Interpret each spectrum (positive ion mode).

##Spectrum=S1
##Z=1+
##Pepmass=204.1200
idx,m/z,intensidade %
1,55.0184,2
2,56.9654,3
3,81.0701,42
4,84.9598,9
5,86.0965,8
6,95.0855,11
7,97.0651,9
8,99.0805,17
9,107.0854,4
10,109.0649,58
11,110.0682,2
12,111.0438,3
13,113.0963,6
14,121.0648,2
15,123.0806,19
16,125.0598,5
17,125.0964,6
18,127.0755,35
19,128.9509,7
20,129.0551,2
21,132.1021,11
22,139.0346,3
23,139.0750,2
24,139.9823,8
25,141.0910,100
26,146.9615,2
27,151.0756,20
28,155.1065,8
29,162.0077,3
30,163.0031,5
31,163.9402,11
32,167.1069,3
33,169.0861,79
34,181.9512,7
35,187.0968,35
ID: By mass alone: 132.1021 C6H14NO2+. Retention time: 0.6 min.

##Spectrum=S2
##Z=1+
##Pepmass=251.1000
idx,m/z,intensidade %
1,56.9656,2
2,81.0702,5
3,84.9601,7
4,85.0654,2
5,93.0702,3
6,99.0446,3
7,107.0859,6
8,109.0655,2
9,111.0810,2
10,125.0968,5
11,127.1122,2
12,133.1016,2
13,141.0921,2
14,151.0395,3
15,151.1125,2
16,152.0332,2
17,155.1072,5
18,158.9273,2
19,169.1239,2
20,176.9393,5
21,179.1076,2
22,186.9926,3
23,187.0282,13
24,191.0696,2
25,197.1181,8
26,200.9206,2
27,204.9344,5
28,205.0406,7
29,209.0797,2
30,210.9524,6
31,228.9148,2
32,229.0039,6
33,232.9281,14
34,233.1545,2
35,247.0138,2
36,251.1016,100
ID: Ion formula C10H16N2NaO4+; adduct and structure open. Another ion of the same compound would help confirm this. Retention time: 0.8 min.

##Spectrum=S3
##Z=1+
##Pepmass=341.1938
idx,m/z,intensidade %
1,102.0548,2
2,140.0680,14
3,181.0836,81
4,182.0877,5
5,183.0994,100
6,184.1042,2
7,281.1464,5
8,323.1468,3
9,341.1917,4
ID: No confident match or formula. Retention time: 1.0 min.

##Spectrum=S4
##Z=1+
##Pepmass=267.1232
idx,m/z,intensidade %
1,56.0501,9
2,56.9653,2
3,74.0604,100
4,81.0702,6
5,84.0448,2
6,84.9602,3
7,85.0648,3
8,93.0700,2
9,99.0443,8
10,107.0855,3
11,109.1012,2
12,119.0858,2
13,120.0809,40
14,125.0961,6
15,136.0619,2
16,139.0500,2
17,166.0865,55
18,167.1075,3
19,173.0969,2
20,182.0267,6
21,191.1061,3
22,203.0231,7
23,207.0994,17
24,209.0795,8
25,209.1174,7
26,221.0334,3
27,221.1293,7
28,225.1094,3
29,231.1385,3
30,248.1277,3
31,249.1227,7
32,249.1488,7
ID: By mass alone: 120.0809 C8H10N+, 99.0443 C5H7O2+, 81.0702 C6H9+, 74.0604 C3H8NO+, 56.0501 C3H6N+. Retention time: 1.0 min.

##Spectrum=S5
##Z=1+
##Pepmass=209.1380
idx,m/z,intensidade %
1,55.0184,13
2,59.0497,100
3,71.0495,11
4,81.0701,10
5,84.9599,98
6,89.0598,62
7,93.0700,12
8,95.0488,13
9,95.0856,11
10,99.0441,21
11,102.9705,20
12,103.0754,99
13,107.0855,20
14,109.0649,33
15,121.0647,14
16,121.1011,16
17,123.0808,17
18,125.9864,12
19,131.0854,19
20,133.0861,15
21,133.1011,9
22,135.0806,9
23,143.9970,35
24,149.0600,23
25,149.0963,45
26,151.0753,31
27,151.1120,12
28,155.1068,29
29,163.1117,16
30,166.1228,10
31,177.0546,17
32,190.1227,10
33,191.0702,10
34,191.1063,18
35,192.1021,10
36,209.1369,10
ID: [M+H]+ of C9H20O5; a weak lead is COCCOCCOCCOCCO or something close to it. Confidence 0.52. Retention time: 1.4 min.
Peak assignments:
209.1369 = C9H21O5+ (precursor)
155.1068 = C9H15O2+ (3 H2O lost)
121.0647 = C8H9O+ (CH12O4 lost)
109.0649 = C7H9O+
107.0855 = C8H11+
103.0754 = C5H11O2+
99.0441 = C5H7O2+
95.0856 = C7H11+
95.0488 = C6H7O+
93.0700 = C7H9+
89.0598 = C4H9O2+
81.0701 = C6H9+
71.0495 = C4H7O+
59.0497 = C3H7O+
55.0184 = C3H3O+
Chance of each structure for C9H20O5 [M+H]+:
COCCOCCOCCOCCO, p=42%
none of these, p=58%

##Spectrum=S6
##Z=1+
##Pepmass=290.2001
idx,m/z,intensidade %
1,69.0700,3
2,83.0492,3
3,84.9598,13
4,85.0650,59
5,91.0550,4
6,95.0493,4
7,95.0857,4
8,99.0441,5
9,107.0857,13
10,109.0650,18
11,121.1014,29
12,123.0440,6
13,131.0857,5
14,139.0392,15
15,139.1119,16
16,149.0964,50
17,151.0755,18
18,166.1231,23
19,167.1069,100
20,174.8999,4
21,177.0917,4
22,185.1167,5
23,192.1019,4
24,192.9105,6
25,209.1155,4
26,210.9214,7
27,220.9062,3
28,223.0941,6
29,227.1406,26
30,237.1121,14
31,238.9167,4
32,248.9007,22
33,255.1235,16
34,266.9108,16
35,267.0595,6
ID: By mass alone: 139.1119 C9H15O+, 85.0650 C5H9O+. Retention time: 1.4 min.

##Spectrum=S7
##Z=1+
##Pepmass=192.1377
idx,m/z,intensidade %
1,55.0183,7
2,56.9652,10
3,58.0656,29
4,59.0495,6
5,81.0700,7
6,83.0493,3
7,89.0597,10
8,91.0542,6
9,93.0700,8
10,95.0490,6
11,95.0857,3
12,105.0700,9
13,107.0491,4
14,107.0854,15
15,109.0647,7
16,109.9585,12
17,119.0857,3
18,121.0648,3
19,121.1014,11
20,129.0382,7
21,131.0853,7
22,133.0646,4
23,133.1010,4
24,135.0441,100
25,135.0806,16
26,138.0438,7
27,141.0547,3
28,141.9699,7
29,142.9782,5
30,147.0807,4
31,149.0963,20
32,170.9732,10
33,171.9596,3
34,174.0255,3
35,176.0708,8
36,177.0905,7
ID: Tentative composition C12H18NO+. Some main peaks are unassigned, so the spectrum may be mixed. Retention time: 1.5 min.

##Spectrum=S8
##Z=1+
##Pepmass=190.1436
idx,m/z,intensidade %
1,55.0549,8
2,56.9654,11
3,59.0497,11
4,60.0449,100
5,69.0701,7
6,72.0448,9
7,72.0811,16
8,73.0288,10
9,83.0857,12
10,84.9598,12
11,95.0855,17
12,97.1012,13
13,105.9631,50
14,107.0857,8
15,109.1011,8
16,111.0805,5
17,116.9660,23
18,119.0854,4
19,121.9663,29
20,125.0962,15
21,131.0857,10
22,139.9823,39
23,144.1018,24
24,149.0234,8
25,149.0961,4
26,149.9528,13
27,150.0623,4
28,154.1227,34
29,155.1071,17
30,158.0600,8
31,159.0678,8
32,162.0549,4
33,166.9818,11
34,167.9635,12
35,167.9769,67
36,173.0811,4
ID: Ion C9H20NO3+, likely [M+H]+ of C9H19NO3; structure open. Retention time: 1.6 min.

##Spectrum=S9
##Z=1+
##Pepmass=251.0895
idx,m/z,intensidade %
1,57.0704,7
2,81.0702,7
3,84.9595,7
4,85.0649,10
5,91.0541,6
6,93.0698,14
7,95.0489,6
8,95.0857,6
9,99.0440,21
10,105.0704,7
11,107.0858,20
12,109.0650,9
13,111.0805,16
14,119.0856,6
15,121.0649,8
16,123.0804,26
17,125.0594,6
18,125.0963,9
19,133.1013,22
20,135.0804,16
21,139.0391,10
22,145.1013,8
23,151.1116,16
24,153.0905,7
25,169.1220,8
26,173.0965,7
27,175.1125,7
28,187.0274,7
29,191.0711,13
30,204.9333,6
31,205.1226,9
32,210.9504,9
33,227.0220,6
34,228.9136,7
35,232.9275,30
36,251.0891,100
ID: Ion formula C11H16NaO5+; adduct and structure open. Another ion of the same compound would help confirm this. Confidence 0.91. Retention time: 1.6 min.
Peak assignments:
251.0891 = C11H16NaO5+ (precursor)
191.0711 = C11H11O3+ (H5NaO2 lost)
153.0905 = C9H13O2+ (C2H3NaO3 lost)
139.0391 = C7H7O3+
135.0804 = C9H11O+
125.0594 = C7H9O2+
121.0649 = C8H9O+
119.0856 = C9H11+
111.0805 = C7H11O+
109.0650 = C7H9O+
107.0858 = C8H11+
105.0704 = C8H9+
99.0440 = C5H7O2+
95.0857 = C7H11+
95.0489 = C6H7O+
93.0698 = C7H9+
91.0541 = C7H7+
85.0649 = C5H9O+
81.0702 = C6H9+
57.0704 = C4H9+

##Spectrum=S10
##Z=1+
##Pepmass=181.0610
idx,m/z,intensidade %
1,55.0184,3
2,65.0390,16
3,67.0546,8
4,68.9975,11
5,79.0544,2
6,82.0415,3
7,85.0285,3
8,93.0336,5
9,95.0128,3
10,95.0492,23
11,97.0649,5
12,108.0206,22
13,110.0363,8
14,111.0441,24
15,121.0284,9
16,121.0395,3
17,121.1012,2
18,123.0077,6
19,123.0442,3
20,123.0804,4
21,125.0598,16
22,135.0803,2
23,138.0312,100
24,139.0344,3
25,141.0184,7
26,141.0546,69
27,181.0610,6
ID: Tentative composition C8H9N2O3+. Confidence 0.81. Retention time: 1.7 min.
Peak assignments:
181.0610 = C8H9N2O3+ (precursor)
141.0546 = C7H9O3+ (CN2 lost)
138.0312 = C7H6O3+•
125.0598 = C7H9O2+ (CN2O lost)
121.0284 = C7H5O2+ (CH4N2O lost)
111.0441 = C6H7O2+ (C2H2N2O lost)
108.0206 = C6H4O2+•
97.0649 = C6H9O+ (C2N2O2 lost)
95.0492 = C6H7O+ (C2H2N2O2 lost)
93.0336 = C6H5O+ (C2H4N2O2 lost)
68.9975 = C3HO2+
67.0546 = C5H7+
65.0390 = C5H5+

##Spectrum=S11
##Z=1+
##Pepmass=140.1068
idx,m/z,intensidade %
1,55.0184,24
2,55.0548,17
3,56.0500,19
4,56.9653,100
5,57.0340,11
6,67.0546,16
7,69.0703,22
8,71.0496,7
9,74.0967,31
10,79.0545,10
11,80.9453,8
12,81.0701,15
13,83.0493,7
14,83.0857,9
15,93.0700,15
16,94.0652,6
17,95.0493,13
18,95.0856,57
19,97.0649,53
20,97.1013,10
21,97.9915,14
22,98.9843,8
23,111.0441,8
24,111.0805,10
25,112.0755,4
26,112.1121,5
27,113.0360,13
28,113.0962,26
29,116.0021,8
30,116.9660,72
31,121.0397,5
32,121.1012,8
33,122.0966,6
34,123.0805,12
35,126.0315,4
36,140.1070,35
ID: Ion formula C8H14NO+; adduct and structure open. Confidence 0.93. Retention time: 1.7 min.
Peak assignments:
140.1070 = C8H14NO+ (precursor)
122.0966 = C8H12N+ (H2O lost)
113.0962 = C7H13O+ (HCN lost)
112.1121 = C7H14N+ (CO lost)
112.0755 = C6H10NO+ (C2H4 lost)
111.0805 = C7H11O+ (CH3N lost)
97.1013 = C7H13+ (HNCO lost)
97.0649 = C6H9O+ (C2H5N lost)
95.0856 = C7H11+ (CH3NO lost)
95.0493 = C6H7O+ (C2H7N lost)
94.0652 = C6H8N+ (C2H6O lost)
93.0700 = C7H9+ (CH5NO lost)
83.0857 = C6H11+ (C2H3NO lost)
83.0493 = C5H7O+ (C3H7N lost)
81.0701 = C6H9+ (C2H5NO lost)
79.0545 = C6H7+ (C2H7NO lost)
74.0967 = C4H12N+ (C4H2O lost)
71.0496 = C4H7O+ (C4H7N lost)
69.0703 = C5H9+ (C3H5NO lost)
67.0546 = C5H7+ (C3H7NO lost)
57.0340 = C3H5O+ (C5H9N lost)
56.0500 = C3H6N+ (C5H8O lost)
55.0548 = C4H7+ (C4H7NO lost)
55.0184 = C3H3O+ (C5H11N lost)

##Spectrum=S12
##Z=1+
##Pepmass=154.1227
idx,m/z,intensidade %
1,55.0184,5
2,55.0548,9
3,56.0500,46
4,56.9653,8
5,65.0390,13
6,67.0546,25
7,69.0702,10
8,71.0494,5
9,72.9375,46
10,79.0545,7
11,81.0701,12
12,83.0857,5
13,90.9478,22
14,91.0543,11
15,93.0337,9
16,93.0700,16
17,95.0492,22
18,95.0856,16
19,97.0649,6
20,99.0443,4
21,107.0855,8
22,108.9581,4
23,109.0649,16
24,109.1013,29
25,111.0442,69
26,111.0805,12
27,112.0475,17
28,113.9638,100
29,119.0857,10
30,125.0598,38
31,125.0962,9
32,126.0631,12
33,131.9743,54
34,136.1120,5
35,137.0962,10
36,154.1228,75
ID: Ion formula C9H16NO+; adduct and structure open. Some main peaks are unassigned, so the spectrum may be mixed. Retention time: 2.2 min.

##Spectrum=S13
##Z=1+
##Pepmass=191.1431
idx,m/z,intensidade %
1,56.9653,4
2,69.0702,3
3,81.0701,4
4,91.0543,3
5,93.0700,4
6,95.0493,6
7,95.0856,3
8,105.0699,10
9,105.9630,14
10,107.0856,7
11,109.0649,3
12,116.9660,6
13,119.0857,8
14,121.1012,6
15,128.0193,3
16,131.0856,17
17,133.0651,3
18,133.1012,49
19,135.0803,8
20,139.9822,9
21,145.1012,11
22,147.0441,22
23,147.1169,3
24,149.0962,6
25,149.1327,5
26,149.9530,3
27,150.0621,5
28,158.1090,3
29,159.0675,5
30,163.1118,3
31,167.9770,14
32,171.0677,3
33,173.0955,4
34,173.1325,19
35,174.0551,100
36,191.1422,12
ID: Ion formula C13H19O+; adduct and structure open. Some main peaks are unassigned, so the spectrum may be mixed. Retention time: 2.2 min.

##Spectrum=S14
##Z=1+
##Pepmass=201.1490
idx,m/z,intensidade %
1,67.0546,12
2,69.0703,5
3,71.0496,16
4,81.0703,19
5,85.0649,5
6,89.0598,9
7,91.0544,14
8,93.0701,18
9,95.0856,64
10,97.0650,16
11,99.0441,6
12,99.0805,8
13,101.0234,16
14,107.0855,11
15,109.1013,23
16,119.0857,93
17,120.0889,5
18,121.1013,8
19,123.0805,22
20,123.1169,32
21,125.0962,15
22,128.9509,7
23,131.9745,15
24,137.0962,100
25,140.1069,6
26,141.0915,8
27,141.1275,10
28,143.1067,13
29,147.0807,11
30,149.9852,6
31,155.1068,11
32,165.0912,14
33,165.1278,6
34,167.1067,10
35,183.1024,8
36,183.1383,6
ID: Ion C11H21O3+, likely [M+H]+ of C11H20O3; structure open. Confidence 0.89. Retention time: 2.5 min.
Peak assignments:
183.1383 = C11H19O2+ (H2O lost)
167.1067 = C10H15O2+ (CH6O lost)
165.1278 = C11H17O+ (2 H2O lost)
155.1068 = C9H15O2+ (C2H6O lost)
143.1067 = C8H15O2+ (C3H6O lost)
141.1275 = C9H17O+ (C2H4O2 lost)
141.0915 = C8H13O2+ (C3H8O lost)
137.0962 = C9H13O+ (C2H8O2 lost)
123.1169 = C9H15+ (C2H6O3 lost)
119.0857 = C9H11+ (C2H10O3 lost)
109.1013 = C8H13+ (C3H8O3 lost)
107.0855 = C8H11+ (C3H10O3 lost)
101.0234 = C4H5O3+
99.0805 = C6H11O+
99.0441 = C5H7O2+
97.0650 = C6H9O+
95.0856 = C7H11+
93.0701 = C7H9+
91.0544 = C7H7+
85.0649 = C5H9O+
81.0703 = C6H9+
71.0496 = C4H7O+
69.0703 = C5H9+
67.0546 = C5H7+

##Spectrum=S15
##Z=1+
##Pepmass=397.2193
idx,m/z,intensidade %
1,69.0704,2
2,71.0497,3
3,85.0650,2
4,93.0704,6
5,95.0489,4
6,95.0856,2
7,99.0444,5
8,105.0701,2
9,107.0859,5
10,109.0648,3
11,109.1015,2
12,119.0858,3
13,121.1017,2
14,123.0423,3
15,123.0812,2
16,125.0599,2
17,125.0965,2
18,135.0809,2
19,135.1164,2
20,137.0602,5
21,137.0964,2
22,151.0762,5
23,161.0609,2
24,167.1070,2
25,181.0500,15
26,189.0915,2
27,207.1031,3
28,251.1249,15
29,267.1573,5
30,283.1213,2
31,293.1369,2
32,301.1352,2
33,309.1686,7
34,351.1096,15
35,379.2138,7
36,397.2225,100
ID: By mass alone: 151.0762 C9H11O2+, 137.0964 C9H13O+, 135.1164 C10H15+, 135.0809 C9H11O+, 125.0599 C7H9O2+, 119.0858 C9H11+, 109.1015 C8H13+, 107.0859 C8H11+, 105.0701 C8H9+, 99.0444 C5H7O2+, 95.0856 C7H11+, 93.0704 C7H9+, 85.0650 C5H9O+, 71.0497 C4H7O+, 69.0704 C5H9+. Retention time: 2.6 min.

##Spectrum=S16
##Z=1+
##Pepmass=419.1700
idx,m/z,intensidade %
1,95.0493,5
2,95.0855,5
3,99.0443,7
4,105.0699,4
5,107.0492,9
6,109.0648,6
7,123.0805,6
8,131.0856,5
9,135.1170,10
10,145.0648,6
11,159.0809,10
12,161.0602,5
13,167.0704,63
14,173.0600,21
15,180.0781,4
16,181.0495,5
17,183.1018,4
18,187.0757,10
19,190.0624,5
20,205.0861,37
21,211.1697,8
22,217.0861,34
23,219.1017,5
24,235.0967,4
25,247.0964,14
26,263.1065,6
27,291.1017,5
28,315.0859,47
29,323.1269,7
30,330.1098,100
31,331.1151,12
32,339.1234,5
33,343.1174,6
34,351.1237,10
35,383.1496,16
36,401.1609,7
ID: [M+H]+ of C22H26O8; probably syringaresinol, COc1cc(C2OCC3C(c4cc(OC)c(O)c(OC)c4)OCC23)cc(OC)c1O or a near isomer. Confidence 0.78. Retention time: 2.7 min.
Peak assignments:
401.1609 = C22H25O7+ (H2O lost)
383.1496 = C22H23O6+ (2 H2O lost)
351.1237 = C21H19O5+ (CH8O3 lost)
343.1174 = C19H19O6+ (C3H8O2 lost)
339.1234 = C20H19O5+ (C2H8O3 lost)
330.1098 = C18H18O6+•
323.1269 = C20H19O4+ (C2H8O4 lost)
315.0859 = C17H15O6+
291.1017 = C19H15O3+
247.0964 = C14H15O4+
235.0967 = C13H15O4+
219.1017 = C13H15O3+
217.0861 = C13H13O3+
205.0861 = C12H13O3+
187.0757 = C12H11O2+
183.1018 = C10H15O3+
181.0495 = C9H9O4+
173.0600 = C11H9O2+
167.0704 = C9H11O3+
161.0602 = C10H9O2+
159.0809 = C11H11O+
145.0648 = C10H9O+
135.1170 = C10H15+
131.0856 = C10H11+
109.0648 = C7H9O+
107.0492 = C7H7O+
105.0699 = C8H9+
99.0443 = C5H7O2+
95.0855 = C7H11+
95.0493 = C6H7O+
Chance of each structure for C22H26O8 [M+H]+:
syringaresinol, COc1cc(C2OCC3C(c4cc(OC)c(O)c(OC)c4)OCC23)cc(OC)c1O, p=41%
none of these, p=59%

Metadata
Sample origin: Homo sapiens
Mass spectrometer: Q Exactive
This injection: method: C18 positive ESI, Q Exactive; material: nasal cavity; clinical group: healthy; extract: ethanol-water (9:1)
Project: Amerindians UrbanizationGradient
